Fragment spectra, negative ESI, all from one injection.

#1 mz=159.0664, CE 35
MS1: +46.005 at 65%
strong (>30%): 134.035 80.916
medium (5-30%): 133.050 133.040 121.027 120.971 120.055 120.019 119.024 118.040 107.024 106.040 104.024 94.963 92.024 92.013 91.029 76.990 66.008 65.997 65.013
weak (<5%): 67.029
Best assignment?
By mass alone: 92.024 C4H2N3-, 91.029 C5H3N2-. Retention 1426 s.

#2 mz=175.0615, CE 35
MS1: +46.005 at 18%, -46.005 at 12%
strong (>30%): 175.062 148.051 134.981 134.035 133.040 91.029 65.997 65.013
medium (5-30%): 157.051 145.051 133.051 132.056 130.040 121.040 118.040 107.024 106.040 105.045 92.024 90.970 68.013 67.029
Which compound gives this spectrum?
Neutral losses: C2H2O to 133.051, HNCO to 132.056, CH3NO to 130.040. Formula candidates: C8H7N4O- (91% of fragment height). If C8H7N4O-: main product ions: 157.051 C8H5N4-, 148.051 C7H6N3O-, 145.051 C7H5N4-, 134.035 C6H4N3O-, 133.051 C6H5N4-, 133.040 C7H5N2O-, 132.056 C7H6N3-, 130.040 C7H4N3-, 121.040 C6H5N2O-, 118.040 C6H4N3-, 107.024 C5H3N2O-, 106.040 C5H4N3-, 105.045 C6H5N2-, 92.024 C4H2N3-, 91.029 C5H3N2-, 68.013 C3H2NO-, 67.029 C3H3N2-, 65.997 C3NO-, 65.013 C3HN2-. Retention 1427 s.

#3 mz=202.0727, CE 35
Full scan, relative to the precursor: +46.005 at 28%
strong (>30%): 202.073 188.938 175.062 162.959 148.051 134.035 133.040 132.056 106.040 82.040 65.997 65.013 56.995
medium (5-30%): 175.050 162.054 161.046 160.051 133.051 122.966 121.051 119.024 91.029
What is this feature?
By mass alone: 91.029 C5H3N2-, 82.040 C3H4N3-. Retention 1432 s.

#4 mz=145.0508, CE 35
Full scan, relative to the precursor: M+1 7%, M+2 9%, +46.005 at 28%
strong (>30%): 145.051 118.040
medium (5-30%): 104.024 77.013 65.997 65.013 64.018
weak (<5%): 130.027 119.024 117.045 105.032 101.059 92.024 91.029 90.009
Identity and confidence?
C7H5N4-; most likely C7H6N4 as [M-H]-. No structure assigned. (p = 0.79). Retention 1425 s.
Annotated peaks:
- m/z 64.018 C4H2N- loss of C3H3N3
- m/z 65.013 C3HN2- loss of C4H4N2
- m/z 77.013 C4HN2- loss of C3H4N2
- m/z 91.029 C5H3N2- loss of C2H2N2
- m/z 118.040 C6H4N3- loss of HCN
- m/z 145.051 precursor

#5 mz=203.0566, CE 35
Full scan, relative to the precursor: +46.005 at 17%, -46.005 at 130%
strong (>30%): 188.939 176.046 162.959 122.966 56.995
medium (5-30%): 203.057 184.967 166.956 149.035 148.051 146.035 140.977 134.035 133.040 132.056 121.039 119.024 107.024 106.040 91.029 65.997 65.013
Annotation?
By mass alone: 106.040 C5H4N3-, 91.029 C5H3N2-. Retention 1432 s.

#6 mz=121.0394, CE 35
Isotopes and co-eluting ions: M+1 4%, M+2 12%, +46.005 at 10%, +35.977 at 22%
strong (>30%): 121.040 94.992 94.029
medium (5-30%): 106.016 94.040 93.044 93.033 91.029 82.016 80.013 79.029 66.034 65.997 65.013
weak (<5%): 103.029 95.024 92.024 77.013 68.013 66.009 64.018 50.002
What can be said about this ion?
Neutral losses: HCN to 94.029, CH2O to 91.029, C2H2O to 79.029. By mass alone: 95.024 C4H3N2O-, 93.044 C5H5N2-, 91.029 C5H3N2-, 80.013 C4H2NO-, 79.029 C4H3N2-, 68.013 C3H2NO-, 66.034 C4H4N-. Retention 1425 s.

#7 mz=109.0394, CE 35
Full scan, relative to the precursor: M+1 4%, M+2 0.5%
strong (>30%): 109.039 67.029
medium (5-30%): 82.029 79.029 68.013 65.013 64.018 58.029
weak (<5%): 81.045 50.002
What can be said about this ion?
Neutral losses: HCN to 82.029, CH2O to 79.029, C2H2O to 67.029. By mass alone: 82.029 C4H4NO-, 79.029 C4H3N2-, 68.013 C3H2NO-, 67.029 C3H3N2-, 64.018 C4H2N-. Retention 1428 s.

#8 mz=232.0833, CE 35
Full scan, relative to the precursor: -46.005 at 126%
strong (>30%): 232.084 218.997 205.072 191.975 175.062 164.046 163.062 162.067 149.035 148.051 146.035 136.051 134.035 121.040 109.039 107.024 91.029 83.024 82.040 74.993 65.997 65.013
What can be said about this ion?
By mass alone: 109.039 C5H5N2O-, 91.029 C5H3N2-, 83.024 C3H3N2O-, 82.040 C3H4N3-. Retention 1423 s.

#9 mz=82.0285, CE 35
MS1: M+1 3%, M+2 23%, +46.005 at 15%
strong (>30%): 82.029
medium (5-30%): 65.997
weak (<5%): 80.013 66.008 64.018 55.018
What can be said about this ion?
Neutral losses: H2O to 64.018, HCN to 55.018. By mass alone: 80.013 C4H2NO-, 64.018 C4H2N-, 55.018 C3H3O-. Retention 1435 s.

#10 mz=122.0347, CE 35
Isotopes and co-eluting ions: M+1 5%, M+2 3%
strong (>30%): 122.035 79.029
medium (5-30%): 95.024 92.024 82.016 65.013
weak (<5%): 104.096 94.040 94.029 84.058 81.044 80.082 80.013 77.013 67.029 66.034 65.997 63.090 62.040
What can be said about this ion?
Neutral losses: HCN to 95.024, CH2O to 92.024, HNCO to 79.029. By mass alone: 95.024 C4H3N2O-, 92.024 C4H2N3-, 79.029 C4H3N2-, 67.029 C3H3N2-. Retention 1424 s.

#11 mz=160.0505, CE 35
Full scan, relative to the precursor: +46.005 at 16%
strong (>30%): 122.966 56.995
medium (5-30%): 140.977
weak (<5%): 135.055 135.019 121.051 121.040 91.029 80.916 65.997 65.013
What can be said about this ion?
Ion formula probably C8H6N3O-. This ion alone may not settle the call. Much of the strong signal is not assigned to this ion. Retention 1433 s.

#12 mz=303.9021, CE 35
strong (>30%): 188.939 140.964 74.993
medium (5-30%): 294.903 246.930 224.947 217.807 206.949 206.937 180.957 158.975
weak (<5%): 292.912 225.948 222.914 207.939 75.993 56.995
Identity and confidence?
Reads as inorganic or metal-containing ion. (p = 0.80). Retention 1434 s.

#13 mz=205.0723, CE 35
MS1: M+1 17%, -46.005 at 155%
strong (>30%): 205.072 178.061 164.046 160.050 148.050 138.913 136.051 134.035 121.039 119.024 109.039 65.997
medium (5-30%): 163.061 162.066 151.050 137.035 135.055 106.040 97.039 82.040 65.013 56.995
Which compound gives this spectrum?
Ion formula probably C9H9N4O2-. May be an in-source fragment. (p = 0.67). Retention 1427 s.
Annotated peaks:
- m/z 65.013 C3HN2-
- m/z 65.997 C3NO-
- m/z 82.040 C3H4N3-
- m/z 97.039 C4H5N2O-
- m/z 106.040 C5H4N3- loss of C4H5NO2
- m/z 109.039 C5H5N2O- loss of C4H4N2O
- m/z 121.039 C6H5N2O- loss of C3H4N2O
- m/z 134.035 C6H4N3O- loss of C3H5NO
- m/z 135.055 C7H7N2O- loss of C2H2N2O
- m/z 136.051 C6H6N3O- loss of C3H3NO
- m/z 137.035 C6H5N2O2- loss of C3H4N2
- m/z 148.050 C7H6N3O- loss of C2H3NO
- m/z 151.050 C7H7N2O2- loss of C2H2N2
- m/z 160.050 C8H6N3O- loss of CH3NO
- m/z 163.061 C7H7N4O- loss of C2H2O
- m/z 205.072 precursor

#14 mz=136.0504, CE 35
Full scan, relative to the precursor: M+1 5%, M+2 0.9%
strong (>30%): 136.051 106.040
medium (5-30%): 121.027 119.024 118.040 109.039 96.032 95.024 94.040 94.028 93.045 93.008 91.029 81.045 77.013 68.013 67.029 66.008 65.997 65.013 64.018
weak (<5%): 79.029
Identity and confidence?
Neutral losses: HCN to 109.039, CH2O to 106.040, C2H2O to 94.040, CH3NO to 91.029. By mass alone: 109.039 C5H5N2O-, 95.024 C4H3N2O-, 94.040 C4H4N3-, 93.045 C5H5N2-, 91.029 C5H3N2-, 81.045 C4H5N2-, 79.029 C4H3N2-, 68.013 C3H2NO-, 67.029 C3H3N2-, 64.018 C4H2N-. Retention 1426 s.

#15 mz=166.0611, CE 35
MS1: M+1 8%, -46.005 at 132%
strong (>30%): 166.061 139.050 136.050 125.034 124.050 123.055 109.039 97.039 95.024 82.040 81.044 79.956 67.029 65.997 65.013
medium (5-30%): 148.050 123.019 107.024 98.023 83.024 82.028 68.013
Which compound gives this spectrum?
Neutral losses: CH2O to 136.050, C2H2O to 124.050, HNCO to 123.055. Formula candidates: C7H8N3O2- (95% of fragment height). If C7H8N3O2-: main product ions: 148.050 C7H6N3O-, 139.050 C6H7N2O2-, 136.050 C6H6N3O-, 125.034 C5H5N2O2-, 124.050 C5H6N3O-, 123.055 C6H7N2O-, 123.019 C5H3N2O2-, 109.039 C5H5N2O-, 107.024 C5H3N2O-, 98.023 C4H4NO2-, 97.039 C4H5N2O-, 95.024 C4H3N2O-, 83.024 C3H3N2O-, 82.040 C3H4N3-, 82.028 C4H4NO-, 81.044 C4H5N2-, 68.013 C3H2NO-, 67.029 C3H3N2-, 65.997 C3NO-, 65.013 C3HN2-. Retention 1424 s.

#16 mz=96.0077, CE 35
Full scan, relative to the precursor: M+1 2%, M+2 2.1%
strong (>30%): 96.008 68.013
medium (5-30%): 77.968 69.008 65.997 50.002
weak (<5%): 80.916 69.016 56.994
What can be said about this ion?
Neutral losses: CO to 68.013, CH2O2 to 50.002. By mass alone: 68.013 C3H2NO-. Retention 1430 s.

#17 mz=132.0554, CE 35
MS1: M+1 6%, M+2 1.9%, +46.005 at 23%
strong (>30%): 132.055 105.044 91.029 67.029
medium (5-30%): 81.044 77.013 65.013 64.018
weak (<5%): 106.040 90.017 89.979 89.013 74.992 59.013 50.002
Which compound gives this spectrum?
Neutral losses: HCN to 105.044. By mass alone: 105.044 C6H5N2-, 91.029 C5H3N2-, 64.018 C4H2N-. Retention 1424 s.

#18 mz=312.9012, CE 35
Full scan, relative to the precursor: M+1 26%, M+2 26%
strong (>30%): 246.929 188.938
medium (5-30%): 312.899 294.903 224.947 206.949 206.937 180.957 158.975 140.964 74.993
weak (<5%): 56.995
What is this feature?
Reads as inorganic or metal-containing ion. (p = 0.80). Retention 1431 s.

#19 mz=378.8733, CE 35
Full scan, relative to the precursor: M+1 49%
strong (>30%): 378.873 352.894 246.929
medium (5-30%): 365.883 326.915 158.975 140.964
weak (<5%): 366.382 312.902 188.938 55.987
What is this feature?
Reads as inorganic or metal-containing ion. (p = 0.80). Retention 1430 s.

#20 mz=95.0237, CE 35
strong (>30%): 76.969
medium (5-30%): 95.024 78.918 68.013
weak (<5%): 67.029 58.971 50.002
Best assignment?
By mass alone: 68.013 C3H2NO-. The spectrum may be mixed. Retention 1423 s.

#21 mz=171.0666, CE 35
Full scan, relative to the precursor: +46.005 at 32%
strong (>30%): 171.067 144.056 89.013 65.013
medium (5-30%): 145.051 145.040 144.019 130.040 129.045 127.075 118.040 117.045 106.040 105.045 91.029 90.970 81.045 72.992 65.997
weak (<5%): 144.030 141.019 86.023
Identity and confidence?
Neutral losses: CO2 to 127.075. By mass alone: 129.045 C8H5N2-, 127.075 C7H11O2-, 117.045 C7H5N2-, 91.029 C5H3N2-, 81.045 C4H5N2-, 72.992 C2HO3-. Formula candidates: C9H7N4- (70% of fragment height). Retention 1422 s.

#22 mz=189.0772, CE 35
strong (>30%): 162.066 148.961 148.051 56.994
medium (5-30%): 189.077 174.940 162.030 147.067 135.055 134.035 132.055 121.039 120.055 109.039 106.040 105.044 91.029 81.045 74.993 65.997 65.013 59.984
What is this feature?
Ion formula probably C8H13O5-. A better scan would help confirm this. Much of the strong signal is not assigned to this ion. The spectrum may be mixed. Retention 1426 s.

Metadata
MS platform: Q Exactive
Dose: 90 nM
Treatment: 13C7,15N-labelled homarine
Time: 96 hours
Method: HILIC negative mode DDA
Setting: Puget Sound seawater, 8 m depth, summer
Material: marine particulate matter on filter
Latitude and longitude as deposited: 48.15 N, 123.01 W
Project: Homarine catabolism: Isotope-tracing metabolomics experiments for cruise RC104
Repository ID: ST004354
